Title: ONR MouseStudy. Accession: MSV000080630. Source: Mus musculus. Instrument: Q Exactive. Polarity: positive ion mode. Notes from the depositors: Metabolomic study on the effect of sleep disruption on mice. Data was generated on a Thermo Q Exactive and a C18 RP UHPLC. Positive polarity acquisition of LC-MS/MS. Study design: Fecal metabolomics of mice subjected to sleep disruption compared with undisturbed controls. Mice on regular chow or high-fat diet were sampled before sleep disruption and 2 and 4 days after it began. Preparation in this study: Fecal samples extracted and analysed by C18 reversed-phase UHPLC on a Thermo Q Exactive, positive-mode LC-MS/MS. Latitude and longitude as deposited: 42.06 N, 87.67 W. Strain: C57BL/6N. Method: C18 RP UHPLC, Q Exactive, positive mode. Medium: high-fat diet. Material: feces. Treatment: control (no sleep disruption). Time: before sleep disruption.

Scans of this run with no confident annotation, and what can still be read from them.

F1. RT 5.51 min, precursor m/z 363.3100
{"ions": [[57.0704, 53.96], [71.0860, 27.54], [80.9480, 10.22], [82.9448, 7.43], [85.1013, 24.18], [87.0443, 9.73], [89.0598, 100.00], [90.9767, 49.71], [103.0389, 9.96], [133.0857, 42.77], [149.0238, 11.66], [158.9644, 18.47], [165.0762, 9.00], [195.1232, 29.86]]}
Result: [M+H]+ of C20H42O5; a weak lead is 3,6,9,12-Tetraoxatetracosan-1-ol, CCCCCCCCCCCCOCCOCCOCCOCCO or something close to it. Likely class: Organooxygen compounds. Confidence 0.59.
Possible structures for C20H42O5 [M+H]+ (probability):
- 3,6,9,12-Tetraoxatetracosan-1-ol, CCCCCCCCCCCCOCCOCCOCCOCCO: 59%
- 2-[2-[2-[2-(3-methylundecoxy)ethoxy]ethoxy]ethoxy]ethanol, CCCCCCCCC(C)CCOCCOCCOCCOCCO: 4%
- 2-[2-[2-[2-(5-methylundecoxy)ethoxy]ethoxy]ethoxy]ethanol, CCCCCCC(C)CCCCOCCOCCOCCOCCO: 3%
- none of these: 34%
Fragment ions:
- 195.1232 = C8H19O5+ (C12H24 lost)
- 165.0762 = C6H13O5+ (C14H30 lost)
- 103.0389 = C4H7O3+
- 87.0443 = C4H7O2+
- 85.1013 = C6H13+
- 71.0860 = C5H11+
- 57.0704 = C4H9+

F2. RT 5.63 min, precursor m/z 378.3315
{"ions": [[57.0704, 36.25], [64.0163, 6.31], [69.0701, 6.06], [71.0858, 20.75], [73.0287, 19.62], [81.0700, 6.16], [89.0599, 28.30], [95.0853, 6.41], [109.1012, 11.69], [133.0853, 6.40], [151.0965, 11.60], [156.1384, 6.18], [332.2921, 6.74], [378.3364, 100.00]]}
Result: Best ion formula, uncertain: C22H45NNaO2+. Another ion of the same compound would help confirm this. Confidence 0.71.
Fragment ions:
- 378.3364 = C22H45NNaO2+ precursor
- 332.2921 = C20H39NNaO+ (C2H6O lost)
- 156.1384 = C9H18NO+
- 109.1012 = C8H13+
- 95.0853 = C7H11+
- 81.0700 = C6H9+
- 73.0287 = C3H5O2+
- 71.0858 = C5H11+
- 69.0701 = C5H9+
- 64.0163 = C2H3NNa+
- 57.0704 = C4H9+

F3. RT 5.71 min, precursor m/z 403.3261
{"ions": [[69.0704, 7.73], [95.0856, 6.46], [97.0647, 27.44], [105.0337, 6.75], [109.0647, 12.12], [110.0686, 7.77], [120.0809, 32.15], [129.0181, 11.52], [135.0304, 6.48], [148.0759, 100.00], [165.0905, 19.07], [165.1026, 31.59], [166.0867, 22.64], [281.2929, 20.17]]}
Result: By mass alone: 120.0809 C8H10N+, 95.0856 C7H11+, 69.0704 C5H9+.

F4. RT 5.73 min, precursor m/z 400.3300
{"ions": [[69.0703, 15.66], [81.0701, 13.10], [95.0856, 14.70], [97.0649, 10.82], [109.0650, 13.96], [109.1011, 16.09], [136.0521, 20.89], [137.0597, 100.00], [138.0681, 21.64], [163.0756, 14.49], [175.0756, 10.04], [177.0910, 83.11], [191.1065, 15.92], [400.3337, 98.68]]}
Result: By mass alone: 109.1011 C8H13+, 95.0856 C7H11+, 81.0701 C6H9+, 69.0703 C5H9+.

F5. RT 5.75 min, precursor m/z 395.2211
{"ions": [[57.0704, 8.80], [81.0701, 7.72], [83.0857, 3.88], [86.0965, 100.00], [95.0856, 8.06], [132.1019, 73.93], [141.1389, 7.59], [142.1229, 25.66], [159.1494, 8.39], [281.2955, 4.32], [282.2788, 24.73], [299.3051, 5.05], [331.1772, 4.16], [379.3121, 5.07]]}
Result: By mass alone: 141.1389 C8H17N2+, 95.0856 C7H11+, 86.0965 C5H12N+, 81.0701 C6H9+, 57.0704 C4H9+.

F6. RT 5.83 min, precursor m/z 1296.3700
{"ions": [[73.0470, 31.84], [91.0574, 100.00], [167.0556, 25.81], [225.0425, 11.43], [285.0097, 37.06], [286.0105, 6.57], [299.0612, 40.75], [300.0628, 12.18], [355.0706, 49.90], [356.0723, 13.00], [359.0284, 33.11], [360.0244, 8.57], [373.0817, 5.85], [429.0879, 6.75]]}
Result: Reads as siloxane background ion. Confidence 0.95.

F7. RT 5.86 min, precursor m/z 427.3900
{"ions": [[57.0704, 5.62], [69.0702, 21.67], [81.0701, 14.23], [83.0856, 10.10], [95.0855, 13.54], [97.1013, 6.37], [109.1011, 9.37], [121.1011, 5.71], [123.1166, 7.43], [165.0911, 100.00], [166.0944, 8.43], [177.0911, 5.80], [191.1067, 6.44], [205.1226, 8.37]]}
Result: By mass alone: 123.1166 C9H15+, 121.1011 C9H13+, 109.1011 C8H13+, 97.1013 C7H13+, 95.0855 C7H11+, 83.0856 C6H11+, 81.0701 C6H9+, 69.0702 C5H9+, 57.0704 C4H9+. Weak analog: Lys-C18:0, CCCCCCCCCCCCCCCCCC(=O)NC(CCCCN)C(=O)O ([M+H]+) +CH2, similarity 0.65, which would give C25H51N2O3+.

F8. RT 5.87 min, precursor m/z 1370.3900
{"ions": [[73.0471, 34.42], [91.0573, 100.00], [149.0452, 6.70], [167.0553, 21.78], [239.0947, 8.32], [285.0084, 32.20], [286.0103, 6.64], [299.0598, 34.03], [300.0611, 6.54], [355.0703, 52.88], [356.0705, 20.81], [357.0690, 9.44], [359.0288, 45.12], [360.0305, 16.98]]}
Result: Reads as siloxane background ion. Confidence 0.95.

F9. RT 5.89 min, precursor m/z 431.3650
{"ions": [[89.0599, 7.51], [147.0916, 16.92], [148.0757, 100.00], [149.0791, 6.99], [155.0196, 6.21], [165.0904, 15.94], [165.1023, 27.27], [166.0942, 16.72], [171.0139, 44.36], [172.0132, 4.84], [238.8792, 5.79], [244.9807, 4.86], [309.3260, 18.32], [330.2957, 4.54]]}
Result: Best ion formula, uncertain: C30H48Na+. Another ion of the same compound would help confirm this. Much of the strong signal is not assigned to this ion.

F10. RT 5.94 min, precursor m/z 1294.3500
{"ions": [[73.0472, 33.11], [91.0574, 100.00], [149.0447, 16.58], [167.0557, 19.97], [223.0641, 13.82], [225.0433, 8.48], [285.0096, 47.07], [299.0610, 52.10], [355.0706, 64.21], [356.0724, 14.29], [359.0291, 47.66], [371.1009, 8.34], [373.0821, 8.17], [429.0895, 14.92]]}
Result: Reads as siloxane background ion. Confidence 0.95.

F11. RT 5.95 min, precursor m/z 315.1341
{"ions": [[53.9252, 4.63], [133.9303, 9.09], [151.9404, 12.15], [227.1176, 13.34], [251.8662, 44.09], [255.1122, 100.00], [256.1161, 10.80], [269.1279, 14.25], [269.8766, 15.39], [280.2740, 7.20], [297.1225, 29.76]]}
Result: Neutral losses: H2O to 297.1225, CH2O2 to 269.1279, C2H4O2 to 255.1122.

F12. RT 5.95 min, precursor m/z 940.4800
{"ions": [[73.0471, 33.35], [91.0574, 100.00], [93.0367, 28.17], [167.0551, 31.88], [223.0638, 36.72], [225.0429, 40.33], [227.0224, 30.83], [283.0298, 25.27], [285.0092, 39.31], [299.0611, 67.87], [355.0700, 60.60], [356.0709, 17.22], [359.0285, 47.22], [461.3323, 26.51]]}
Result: Reads as siloxane background ion. Confidence 0.95.

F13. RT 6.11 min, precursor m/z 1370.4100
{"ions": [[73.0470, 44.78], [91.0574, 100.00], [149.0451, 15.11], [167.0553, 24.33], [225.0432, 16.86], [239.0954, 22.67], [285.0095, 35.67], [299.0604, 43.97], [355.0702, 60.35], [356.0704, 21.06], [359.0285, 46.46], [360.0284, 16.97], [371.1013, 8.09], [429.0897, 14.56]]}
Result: Reads as siloxane background ion. Confidence 0.95.

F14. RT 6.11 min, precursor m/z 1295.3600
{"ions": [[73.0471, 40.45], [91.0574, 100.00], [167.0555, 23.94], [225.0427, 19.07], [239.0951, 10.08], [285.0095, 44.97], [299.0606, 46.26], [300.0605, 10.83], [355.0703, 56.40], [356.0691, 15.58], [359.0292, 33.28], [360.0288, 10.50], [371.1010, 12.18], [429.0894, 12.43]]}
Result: Reads as siloxane background ion. Confidence 0.95.

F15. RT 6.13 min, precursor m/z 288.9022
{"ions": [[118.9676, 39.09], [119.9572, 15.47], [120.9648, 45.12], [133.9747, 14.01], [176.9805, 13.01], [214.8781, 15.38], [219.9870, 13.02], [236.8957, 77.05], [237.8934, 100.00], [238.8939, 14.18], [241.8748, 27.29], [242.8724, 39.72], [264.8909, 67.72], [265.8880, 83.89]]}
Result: Reads as inorganic or metal-containing ion. Confidence 0.80.

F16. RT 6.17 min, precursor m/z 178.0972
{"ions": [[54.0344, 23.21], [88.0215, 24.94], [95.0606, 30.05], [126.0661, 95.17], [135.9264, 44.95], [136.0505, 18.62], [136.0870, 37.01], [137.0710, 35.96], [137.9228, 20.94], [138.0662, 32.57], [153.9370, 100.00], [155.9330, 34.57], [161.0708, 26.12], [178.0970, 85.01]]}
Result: The ion is C9H12N3O+. Confidence 0.92.
Fragment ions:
- 178.0970 = C9H12N3O+ precursor
- 161.0708 = C9H9N2O+ (NH3 lost)
- 138.0662 = C6H8N3O+ (C3H4 lost)
- 137.0710 = C7H9N2O+ (C2H3N lost)
- 136.0870 = C7H10N3+ (C2H2O lost)
- 136.0505 = C6H6N3O+ (C3H6 lost)
- 126.0661 = C5H8N3O+ (C4H4 lost)
- 95.0606 = C5H7N2+ (C4H5NO lost)
- 54.0344 = C3H4N+ (C6H8N2O lost)

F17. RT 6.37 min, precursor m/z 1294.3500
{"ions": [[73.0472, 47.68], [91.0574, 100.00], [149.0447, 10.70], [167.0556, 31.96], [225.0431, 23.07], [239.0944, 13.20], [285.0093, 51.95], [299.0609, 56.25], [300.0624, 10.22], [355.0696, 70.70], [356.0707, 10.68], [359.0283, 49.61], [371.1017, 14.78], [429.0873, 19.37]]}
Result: Reads as siloxane background ion. Confidence 0.95.

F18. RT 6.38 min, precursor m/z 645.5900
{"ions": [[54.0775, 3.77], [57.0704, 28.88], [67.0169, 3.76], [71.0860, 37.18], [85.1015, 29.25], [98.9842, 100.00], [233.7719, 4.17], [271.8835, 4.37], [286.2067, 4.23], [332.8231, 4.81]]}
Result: Best ion formula, uncertain: C39H82O4P+. Likely class: Organic phosphoric acids and derivatives. Confidence 0.67.
Possible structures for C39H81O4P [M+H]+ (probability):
- tris(11-methyldodecyl) phosphate, CC(C)CCCCCCCCCCOP(=O)(OCCCCCCCCCCC(C)C)OCCCCCCCCCCC(C)C: 9%
- tritridecyl phosphate, CCCCCCCCCCCCCOP(=O)(OCCCCCCCCCCCCC)OCCCCCCCCCCCCC: 6%
- none of these: 85%
Fragment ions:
- 98.9842 = H4O4P+
- 85.1015 = C6H13+
- 71.0860 = C5H11+
- 57.0704 = C4H9+

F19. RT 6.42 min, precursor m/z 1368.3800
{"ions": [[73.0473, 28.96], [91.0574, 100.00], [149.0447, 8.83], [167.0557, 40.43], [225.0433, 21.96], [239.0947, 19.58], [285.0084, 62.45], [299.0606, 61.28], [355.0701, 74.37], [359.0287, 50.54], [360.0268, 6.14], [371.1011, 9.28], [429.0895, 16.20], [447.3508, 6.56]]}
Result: Reads as siloxane background ion. Confidence 0.95.

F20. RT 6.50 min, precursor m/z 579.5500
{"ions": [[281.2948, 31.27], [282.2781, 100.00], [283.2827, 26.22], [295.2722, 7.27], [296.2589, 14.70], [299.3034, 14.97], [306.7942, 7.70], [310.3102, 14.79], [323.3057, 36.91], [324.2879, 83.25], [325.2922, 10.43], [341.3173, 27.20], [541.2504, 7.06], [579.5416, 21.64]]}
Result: Ion C36H71N2O3+, likely [M+H]+ of C36H70N2O3; structure open. Confidence 0.82.
Possible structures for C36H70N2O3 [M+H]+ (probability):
- CCCCCCCCCCCCCCCC(=O)NCCN(C(C)=O)C(=O)CCCCCCCCCCCCCCC (in silico): 13%
- CCCCCCCCCCCCCCCC(=O)N(CCNC(C)=O)C(=O)CCCCCCCCCCCCCCC (in silico): 3%
- none of these: 84%
Fragment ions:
- 579.5416 = C36H71N2O3+ precursor
- 341.3173 = C20H41N2O2+
- 324.2879 = C20H38NO2+
- 323.3057 = C20H39N2O+
- 310.3102 = C20H40NO+
- 296.2589 = C18H34NO2+
- 282.2781 = C18H36NO+
- 281.2948 = C18H37N2+

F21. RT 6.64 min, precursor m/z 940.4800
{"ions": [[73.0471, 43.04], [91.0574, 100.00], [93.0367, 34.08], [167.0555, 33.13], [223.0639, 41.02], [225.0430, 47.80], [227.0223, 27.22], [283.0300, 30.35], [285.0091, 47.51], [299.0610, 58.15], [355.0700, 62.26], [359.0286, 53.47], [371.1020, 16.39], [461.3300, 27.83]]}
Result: Reads as siloxane background ion. Confidence 0.95.

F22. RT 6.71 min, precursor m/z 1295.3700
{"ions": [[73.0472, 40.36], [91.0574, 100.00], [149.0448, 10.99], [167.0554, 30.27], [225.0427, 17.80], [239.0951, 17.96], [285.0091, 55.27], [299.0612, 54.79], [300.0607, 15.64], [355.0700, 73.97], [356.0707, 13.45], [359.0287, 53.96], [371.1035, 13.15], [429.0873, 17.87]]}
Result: Reads as siloxane background ion. Confidence 0.95.

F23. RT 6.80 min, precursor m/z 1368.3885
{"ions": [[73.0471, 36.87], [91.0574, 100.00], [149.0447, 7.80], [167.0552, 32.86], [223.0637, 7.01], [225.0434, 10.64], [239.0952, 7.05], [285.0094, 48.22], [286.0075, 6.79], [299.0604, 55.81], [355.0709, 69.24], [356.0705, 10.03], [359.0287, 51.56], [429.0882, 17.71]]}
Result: Reads as siloxane background ion. Confidence 0.95.

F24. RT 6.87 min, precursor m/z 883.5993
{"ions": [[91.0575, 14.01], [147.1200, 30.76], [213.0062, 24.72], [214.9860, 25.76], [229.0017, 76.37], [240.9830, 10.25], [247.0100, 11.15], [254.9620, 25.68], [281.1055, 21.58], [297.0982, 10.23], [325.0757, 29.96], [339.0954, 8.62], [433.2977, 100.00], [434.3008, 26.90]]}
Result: No confident match or formula.

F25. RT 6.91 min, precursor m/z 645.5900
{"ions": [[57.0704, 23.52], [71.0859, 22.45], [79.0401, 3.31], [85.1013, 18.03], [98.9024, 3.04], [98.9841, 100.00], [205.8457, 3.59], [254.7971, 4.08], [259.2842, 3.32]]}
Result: Best ion formula, uncertain: C39H82O4P+. Confidence 0.67.
Possible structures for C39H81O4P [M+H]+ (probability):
- tris(11-methyldodecyl) phosphate, CC(C)CCCCCCCCCCOP(=O)(OCCCCCCCCCCC(C)C)OCCCCCCCCCCC(C)C: 9%
- tritridecyl phosphate, CCCCCCCCCCCCCOP(=O)(OCCCCCCCCCCCCC)OCCCCCCCCCCCCC: 6%
- none of these: 85%
Fragment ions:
- 98.9841 = H4O4P+
- 85.1013 = C6H13+
- 71.0859 = C5H11+
- 57.0704 = C4H9+

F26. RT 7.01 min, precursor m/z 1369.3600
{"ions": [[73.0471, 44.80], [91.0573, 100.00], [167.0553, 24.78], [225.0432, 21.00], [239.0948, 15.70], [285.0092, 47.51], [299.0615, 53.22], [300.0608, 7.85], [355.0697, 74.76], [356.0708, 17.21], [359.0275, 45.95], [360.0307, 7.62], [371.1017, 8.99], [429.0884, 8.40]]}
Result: Reads as siloxane background ion. Confidence 0.95.

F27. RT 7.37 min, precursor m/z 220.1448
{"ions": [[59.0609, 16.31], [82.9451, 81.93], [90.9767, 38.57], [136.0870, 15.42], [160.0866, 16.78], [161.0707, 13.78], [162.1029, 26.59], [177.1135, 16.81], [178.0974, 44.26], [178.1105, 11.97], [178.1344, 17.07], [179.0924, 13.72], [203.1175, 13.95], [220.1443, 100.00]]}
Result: Best ion formula, uncertain: C12H18N3O+. The call may need more than this one scan. Confidence 0.59.
Fragment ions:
- 220.1443 = C12H18N3O+ precursor
- 203.1175 = C12H15N2O+ (NH3 lost)
- 178.1344 = C10H16N3+ (C2H2O lost)
- 178.1105 = C10H14N2O+•
- 178.0974 = C9H12N3O+ (C3H6 lost)
- 162.1029 = C9H12N3+ (C3H6O lost)
- 161.0707 = C9H9N2O+ (C3H9N lost)
- 160.0866 = C9H10N3+ (C3H8O lost)
- 136.0870 = C7H10N3+ (C5H8O lost)
- 59.0609 = C2H7N2+ (C10H11NO lost)

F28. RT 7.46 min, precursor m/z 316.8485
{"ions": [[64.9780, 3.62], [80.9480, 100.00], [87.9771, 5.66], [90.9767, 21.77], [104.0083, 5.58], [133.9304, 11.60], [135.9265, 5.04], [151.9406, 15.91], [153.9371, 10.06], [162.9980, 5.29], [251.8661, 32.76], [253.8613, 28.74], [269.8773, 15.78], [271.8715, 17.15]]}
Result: Reads as inorganic or metal-containing ion. Confidence 0.80.

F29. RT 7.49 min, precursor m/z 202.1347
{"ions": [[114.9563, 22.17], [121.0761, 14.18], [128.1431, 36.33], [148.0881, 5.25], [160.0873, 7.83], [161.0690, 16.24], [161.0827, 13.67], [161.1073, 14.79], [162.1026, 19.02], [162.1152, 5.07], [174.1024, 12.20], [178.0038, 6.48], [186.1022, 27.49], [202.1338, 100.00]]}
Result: Best ion formula, uncertain: C12H16N3+.
